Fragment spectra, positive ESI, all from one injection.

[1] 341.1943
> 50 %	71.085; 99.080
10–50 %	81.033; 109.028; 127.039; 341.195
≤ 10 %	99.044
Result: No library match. Formula candidates: C18H29O6+ 0.69. Assuming C18H29O6+: peaks explained: 127.039 C6H7O3+, 109.028 C6H5O2+, 99.080 C6H11O+, 99.044 C5H7O2+, 81.033 C5H5O+, 71.085 C5H11+. Eluted at 498 s.

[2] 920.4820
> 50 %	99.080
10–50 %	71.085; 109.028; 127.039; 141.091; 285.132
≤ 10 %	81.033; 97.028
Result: Ion C44H74NO19+, likely [M+NH4]+ of C44H70O19; structure open. Class: Saccharolipids. This scan alone may not settle the call. Eluted at 499 s.
Peaks:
m/z 71.085 C5H11+
m/z 81.033 C5H5O+
m/z 97.028 C5H5O2+
m/z 99.080 C6H11O+
m/z 109.028 C6H5O2+
m/z 127.039 C6H7O3+
m/z 141.091 C8H13O2+
m/z 285.132 C14H21O6+

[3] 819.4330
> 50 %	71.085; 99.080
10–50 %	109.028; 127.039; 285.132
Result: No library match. No formula scored well. By mass alone: 127.039 C6H7O3+, 109.028 C6H5O2+, 99.080 C6H11O+, 71.085 C5H11+. Eluted at 499 s.

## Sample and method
Species: Alternaria
Mass spectrometer: Q Exactive
Extract: ethyl acetate
Method: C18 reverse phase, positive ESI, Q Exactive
Time: 3 weeks
Material: fungal culture extract
Project: Chemical and Genetic Fungal Diversity
